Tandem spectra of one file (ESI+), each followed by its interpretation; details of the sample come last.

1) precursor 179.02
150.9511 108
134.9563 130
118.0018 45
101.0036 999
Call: Likely inorganic or metal-containing ion. Estimated probability 0.80. Elutes at 1.1 min.

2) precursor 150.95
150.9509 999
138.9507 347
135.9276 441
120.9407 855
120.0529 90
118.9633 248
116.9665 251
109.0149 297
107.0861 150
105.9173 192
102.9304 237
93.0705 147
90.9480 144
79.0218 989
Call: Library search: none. Formula: undetermined. Elutes at 1.1 min.

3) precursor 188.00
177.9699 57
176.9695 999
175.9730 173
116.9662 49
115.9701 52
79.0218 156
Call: Likely inorganic or metal-containing ion. Estimated probability 0.80. Elutes at 1.1 min.

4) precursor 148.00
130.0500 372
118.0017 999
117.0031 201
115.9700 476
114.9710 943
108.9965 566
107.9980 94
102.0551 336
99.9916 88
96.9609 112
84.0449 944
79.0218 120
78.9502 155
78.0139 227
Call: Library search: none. Formula: undetermined. Elutes at 1.1 min.

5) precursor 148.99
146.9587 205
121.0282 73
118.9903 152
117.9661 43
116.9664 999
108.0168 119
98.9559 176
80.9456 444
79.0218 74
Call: Likely inorganic or metal-containing ion. Estimated probability 0.80. Elutes at 1.2 min.

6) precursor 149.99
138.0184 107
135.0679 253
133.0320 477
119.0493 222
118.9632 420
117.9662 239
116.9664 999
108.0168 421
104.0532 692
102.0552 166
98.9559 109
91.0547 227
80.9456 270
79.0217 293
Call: Likely inorganic or metal-containing ion. This scan alone may not settle the call. Estimated probability 0.78. Elutes at 1.2 min.

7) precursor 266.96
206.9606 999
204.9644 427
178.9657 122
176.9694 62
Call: Likely inorganic or metal-containing ion. Estimated probability 0.80. Elutes at 1.2 min.

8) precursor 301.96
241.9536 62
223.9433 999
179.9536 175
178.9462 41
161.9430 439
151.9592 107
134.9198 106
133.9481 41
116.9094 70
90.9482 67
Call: Likely inorganic or metal-containing ion. Estimated probability 0.80. Elutes at 1.3 min.

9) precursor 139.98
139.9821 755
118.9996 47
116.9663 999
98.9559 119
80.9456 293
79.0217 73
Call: Likely inorganic or metal-containing ion. Estimated probability 0.80. Elutes at 1.3 min.

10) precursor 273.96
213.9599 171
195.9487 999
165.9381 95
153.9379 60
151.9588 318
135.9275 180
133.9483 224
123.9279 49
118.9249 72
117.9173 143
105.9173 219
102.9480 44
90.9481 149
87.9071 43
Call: Likely inorganic or metal-containing ion. Estimated probability 0.80. Elutes at 1.3 min.

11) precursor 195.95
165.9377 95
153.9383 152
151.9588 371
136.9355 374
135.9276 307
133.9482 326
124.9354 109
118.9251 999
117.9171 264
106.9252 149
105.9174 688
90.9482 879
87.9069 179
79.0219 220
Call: Likely inorganic or metal-containing ion. Estimated probability 0.80. Elutes at 1.4 min.

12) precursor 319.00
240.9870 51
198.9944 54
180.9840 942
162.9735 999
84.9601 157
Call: Likely inorganic or metal-containing ion. Estimated probability 0.80. Elutes at 1.5 min.

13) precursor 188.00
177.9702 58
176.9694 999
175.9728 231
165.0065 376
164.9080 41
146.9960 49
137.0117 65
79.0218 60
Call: Likely inorganic or metal-containing ion. Estimated probability 0.80. Elutes at 1.5 min.

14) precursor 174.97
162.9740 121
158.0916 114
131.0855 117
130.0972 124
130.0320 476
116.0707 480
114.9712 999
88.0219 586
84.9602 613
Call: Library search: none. Formula: undetermined. Elutes at 1.5 min.

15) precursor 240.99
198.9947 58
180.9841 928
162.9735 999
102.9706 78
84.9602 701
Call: Likely inorganic or metal-containing ion. Estimated probability 0.80. Elutes at 1.6 min.

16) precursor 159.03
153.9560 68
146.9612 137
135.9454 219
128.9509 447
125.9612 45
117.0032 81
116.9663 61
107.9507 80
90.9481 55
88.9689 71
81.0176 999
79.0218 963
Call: Likely inorganic or metal-containing ion. This scan alone may not settle the call. Estimated probability 0.78. Elutes at 1.6 min.

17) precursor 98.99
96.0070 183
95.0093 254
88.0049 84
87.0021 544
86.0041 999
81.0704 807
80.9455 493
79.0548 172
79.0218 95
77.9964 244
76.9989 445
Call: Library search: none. Formula: undetermined. Elutes at 1.7 min.

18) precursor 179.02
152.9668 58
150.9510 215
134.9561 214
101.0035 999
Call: Likely inorganic or metal-containing ion. Estimated probability 0.80. Elutes at 1.8 min.

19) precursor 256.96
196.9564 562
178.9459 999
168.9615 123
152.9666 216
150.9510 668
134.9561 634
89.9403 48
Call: Likely inorganic or metal-containing ion. Estimated probability 0.80. Elutes at 1.8 min.

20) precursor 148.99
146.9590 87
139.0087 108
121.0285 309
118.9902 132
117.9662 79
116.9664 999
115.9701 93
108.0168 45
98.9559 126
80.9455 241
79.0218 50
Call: Likely inorganic or metal-containing ion. Estimated probability 0.80. Elutes at 1.9 min.

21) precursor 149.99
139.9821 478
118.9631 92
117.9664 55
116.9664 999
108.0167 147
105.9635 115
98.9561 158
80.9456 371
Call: Likely inorganic or metal-containing ion. Estimated probability 0.80. Elutes at 1.9 min.

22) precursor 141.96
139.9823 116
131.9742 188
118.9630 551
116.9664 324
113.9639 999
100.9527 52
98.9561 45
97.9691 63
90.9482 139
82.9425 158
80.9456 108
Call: Likely inorganic or metal-containing ion. Estimated probability 0.80. Elutes at 1.9 min.

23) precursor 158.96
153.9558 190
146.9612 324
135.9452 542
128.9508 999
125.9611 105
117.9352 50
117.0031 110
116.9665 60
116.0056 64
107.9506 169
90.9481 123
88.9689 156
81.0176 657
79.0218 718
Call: Likely inorganic or metal-containing ion. Estimated probability 0.80. Elutes at 1.9 min.

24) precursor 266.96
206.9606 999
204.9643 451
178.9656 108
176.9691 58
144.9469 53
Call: Likely inorganic or metal-containing ion. Estimated probability 0.80. Elutes at 1.9 min.

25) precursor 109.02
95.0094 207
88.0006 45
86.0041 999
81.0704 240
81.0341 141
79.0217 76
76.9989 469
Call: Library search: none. Formula: undetermined. Elutes at 1.9 min.

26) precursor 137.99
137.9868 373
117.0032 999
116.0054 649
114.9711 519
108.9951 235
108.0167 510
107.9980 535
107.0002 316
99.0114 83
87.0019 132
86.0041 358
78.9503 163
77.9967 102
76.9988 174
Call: Likely inorganic or metal-containing ion. This scan alone may not settle the call. Estimated probability 0.77. Elutes at 1.9 min.

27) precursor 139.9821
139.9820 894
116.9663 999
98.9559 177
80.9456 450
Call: Likely inorganic or metal-containing ion. Estimated probability 0.80. Elutes at 2.0 min.

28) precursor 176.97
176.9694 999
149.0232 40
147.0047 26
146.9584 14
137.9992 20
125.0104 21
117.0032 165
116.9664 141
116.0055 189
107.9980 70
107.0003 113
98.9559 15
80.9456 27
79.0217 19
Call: Likely inorganic or metal-containing ion. This scan alone may not settle the call. Estimated probability 0.77. Elutes at 2.0 min.

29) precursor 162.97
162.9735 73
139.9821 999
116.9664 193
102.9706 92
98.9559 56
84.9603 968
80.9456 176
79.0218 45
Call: Likely inorganic or metal-containing ion. Estimated probability 0.80. Elutes at 2.0 min.

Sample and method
MS platform: Q Exactive
Preparation in this study: 137 standards mixed equimolar at 10 uM, serial 1:10 dilutions to 100 pM; analysed on a Q Exactive, injected in triplicate on different days.
Sample: run type: standard; dose: 10 uM; method: Q Exactive; material: mixture of 137 standard compounds
Project: 137 Standarts QE No Background
